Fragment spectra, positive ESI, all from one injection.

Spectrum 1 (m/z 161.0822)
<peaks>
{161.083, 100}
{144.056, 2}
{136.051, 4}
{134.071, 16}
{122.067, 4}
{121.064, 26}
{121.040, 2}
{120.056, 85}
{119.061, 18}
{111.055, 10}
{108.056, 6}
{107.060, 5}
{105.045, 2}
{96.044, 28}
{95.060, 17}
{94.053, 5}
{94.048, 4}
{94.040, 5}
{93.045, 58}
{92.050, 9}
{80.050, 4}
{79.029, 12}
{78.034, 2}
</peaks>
Low-mass fragments fit 119.061 C7H7N2+, 107.060 C6H7N2+, 93.045 C5H5N2+, 92.050 C6H6N+, 79.029 C4H3N2+. No confident formula. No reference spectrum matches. Retention 0.1 min.

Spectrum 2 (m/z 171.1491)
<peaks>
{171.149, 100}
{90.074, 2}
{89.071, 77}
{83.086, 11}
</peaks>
Low-mass fragments fit 89.071 C3H9N2O+, 83.086 C6H11+. No confident formula. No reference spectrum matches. Retention 0.1 min.

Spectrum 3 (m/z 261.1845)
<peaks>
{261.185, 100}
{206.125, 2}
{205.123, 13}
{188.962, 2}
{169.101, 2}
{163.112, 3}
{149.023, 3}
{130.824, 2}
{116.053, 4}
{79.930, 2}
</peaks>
No confident formula. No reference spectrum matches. Retention 0.1 min.

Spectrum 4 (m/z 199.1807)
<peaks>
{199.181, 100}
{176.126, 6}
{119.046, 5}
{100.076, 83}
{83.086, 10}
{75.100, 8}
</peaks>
Low-mass fragments fit 83.086 C6H11+. No confident formula. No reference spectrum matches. Retention 0.2 min.

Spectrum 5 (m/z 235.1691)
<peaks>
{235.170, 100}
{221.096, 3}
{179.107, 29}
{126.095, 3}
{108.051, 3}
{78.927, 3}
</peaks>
No confident formula. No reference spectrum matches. Retention 0.3 min.

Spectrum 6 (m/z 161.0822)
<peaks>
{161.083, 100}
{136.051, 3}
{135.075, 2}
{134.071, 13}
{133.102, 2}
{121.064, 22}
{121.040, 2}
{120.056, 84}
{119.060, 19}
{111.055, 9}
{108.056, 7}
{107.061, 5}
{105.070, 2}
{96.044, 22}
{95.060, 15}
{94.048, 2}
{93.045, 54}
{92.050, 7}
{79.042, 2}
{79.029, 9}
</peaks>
Low-mass fragments fit 119.060 C7H7N2+, 107.061 C6H7N2+, 93.045 C5H5N2+, 92.050 C6H6N+, 79.029 C4H3N2+. No confident formula. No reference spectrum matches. Retention 0.3 min.

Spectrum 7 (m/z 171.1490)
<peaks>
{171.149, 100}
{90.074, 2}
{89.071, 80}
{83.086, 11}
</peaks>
Low-mass fragments fit 89.071 C3H9N2O+, 83.086 C6H11+. No confident formula. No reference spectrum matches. Retention 0.3 min.

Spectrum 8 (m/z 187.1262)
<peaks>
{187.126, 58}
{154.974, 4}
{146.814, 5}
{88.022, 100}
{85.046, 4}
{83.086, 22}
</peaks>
Low-mass fragments fit 83.086 C6H11+. No confident formula. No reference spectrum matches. Retention 0.3 min.

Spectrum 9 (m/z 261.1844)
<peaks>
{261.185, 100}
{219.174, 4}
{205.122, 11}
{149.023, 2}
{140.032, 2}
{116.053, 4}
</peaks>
No confident formula. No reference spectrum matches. Retention 0.4 min.

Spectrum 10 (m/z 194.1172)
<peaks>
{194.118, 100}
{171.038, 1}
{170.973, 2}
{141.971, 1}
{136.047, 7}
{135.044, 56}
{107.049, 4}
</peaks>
No confident formula. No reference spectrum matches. Retention 0.5 min.

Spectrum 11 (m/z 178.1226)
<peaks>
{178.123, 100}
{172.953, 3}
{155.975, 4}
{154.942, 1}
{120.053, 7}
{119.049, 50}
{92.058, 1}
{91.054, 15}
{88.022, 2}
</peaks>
Low-mass fragments fit 91.054 C7H7+. No confident formula. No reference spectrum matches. Retention 0.5 min.

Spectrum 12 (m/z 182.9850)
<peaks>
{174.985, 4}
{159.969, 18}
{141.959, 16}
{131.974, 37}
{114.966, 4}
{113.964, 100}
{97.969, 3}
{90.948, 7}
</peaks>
Likely inorganic or metal-containing ion. Retention 0.5 min.

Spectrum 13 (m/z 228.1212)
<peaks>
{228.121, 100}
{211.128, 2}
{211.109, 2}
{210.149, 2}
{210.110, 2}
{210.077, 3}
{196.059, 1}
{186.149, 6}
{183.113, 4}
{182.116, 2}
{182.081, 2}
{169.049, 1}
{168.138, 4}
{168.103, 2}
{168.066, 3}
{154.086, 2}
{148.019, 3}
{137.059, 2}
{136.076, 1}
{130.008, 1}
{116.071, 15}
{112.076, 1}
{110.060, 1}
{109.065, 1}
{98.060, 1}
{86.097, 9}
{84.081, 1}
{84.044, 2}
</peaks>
Low-mass fragments fit 116.071 C5H10NO2+, 86.097 C5H12N+, 84.081 C5H10N+, 84.044 C4H6NO+. No confident formula. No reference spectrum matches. Retention 0.7 min.

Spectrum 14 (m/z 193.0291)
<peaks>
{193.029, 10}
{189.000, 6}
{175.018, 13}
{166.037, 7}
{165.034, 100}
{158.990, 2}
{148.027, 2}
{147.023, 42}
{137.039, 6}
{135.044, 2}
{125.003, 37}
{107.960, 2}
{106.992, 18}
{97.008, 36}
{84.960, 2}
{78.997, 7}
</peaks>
No confident formula. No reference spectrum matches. Retention 0.7 min.

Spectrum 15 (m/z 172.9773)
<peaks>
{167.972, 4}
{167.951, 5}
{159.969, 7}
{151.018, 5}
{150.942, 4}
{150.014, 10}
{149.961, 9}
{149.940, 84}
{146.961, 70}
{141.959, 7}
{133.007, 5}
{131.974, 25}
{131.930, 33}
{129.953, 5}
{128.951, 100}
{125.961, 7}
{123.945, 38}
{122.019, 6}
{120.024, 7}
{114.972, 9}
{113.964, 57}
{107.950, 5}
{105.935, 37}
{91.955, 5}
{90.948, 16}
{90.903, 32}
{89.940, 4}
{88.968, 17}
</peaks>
Likely inorganic or metal-containing ion. Retention 0.8 min.

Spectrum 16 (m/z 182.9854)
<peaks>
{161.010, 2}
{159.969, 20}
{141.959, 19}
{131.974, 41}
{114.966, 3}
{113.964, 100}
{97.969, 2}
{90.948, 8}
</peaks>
Likely inorganic or metal-containing ion. Retention 0.8 min.

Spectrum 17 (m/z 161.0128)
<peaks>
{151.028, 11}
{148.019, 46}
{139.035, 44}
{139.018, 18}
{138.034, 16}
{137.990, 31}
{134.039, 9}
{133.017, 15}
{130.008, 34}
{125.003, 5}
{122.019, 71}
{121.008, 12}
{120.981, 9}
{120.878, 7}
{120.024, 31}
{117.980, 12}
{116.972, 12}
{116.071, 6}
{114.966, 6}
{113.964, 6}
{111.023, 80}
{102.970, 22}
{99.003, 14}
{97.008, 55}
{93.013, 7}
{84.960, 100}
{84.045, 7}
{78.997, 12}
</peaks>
Low-mass fragments fit 84.045 C4H6NO+. No confident formula. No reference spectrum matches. Retention 0.8 min.

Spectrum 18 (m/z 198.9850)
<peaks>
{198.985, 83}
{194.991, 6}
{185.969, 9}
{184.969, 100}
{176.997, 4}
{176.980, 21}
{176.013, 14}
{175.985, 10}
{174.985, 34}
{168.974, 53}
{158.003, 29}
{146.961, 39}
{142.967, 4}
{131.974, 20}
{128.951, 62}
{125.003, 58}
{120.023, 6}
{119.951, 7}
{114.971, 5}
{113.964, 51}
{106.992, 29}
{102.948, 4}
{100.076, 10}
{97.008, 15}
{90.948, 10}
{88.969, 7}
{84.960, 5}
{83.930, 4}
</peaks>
Likely inorganic or metal-containing ion. Retention 0.8 min.

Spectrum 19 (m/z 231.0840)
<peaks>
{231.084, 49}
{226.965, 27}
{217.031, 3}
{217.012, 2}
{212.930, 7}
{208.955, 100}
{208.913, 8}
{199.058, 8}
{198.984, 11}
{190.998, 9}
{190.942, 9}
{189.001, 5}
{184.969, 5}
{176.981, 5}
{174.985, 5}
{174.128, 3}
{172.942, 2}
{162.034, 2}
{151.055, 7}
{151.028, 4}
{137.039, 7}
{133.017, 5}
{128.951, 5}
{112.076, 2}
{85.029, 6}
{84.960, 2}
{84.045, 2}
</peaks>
Likely inorganic or metal-containing ion. A better scan would help confirm this. Retention 0.8 min.

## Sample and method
Source given for the study: environmental samples
Mass spectrometer: Q Exactive
Preparation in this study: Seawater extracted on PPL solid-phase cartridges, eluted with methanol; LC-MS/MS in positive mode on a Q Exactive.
Run details: extract: PPL solid-phase extraction; material: seawater dissolved organic matter; method: positive mode
Study: Marine DOM Hawaii K-Bay Survey
